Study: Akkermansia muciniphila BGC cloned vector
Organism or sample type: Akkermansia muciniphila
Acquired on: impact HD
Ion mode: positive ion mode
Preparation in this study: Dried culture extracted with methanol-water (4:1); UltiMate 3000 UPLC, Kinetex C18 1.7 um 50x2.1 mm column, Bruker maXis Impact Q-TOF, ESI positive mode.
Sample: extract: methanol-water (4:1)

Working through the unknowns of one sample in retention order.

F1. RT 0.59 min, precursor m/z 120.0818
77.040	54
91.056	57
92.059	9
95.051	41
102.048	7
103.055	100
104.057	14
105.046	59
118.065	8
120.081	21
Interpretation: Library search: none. Formula: undetermined. Precursor loses NH3 to 103.055. By mass alone: 118.065 C8H8N+, 103.055 C8H7+.

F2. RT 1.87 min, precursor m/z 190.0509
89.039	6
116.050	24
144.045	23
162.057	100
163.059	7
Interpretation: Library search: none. Formula: undetermined. Precursor loses CO to 162.057, CH2O2 to 144.045, C2H2O3 to 116.050. By mass alone: 116.050 C8H6N+, 89.039 C7H5+.

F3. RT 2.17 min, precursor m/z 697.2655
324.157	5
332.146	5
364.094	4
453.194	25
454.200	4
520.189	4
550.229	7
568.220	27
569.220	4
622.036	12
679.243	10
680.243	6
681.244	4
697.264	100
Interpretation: Ion C27H42N6NaO14+, likely [M+Na]+ of C27H42N6O14; structure open. This scan alone may not settle the call. Estimated probability 0.90.
Peaks:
  680.243 C27H39N5NaO14+ (loss of NH3)
  697.264 C27H42N6NaO14+ (precursor)

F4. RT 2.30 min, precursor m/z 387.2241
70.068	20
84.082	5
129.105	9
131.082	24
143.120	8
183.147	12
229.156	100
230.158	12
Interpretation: Ion C17H31N4O6+, likely [M+H]+ of C17H30N4O6; structure open. Class: Polypeptides. This scan alone may not settle the call. Estimated probability 0.92.
Peaks:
  84.082 C5H10N+
  131.082 C5H11N2O2+
  229.156 C11H21N2O3+ (loss of C6H10N2O3)

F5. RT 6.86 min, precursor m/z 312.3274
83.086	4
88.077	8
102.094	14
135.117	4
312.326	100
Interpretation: Composition C20H42NO+; not identified further. This scan alone may not settle the call.
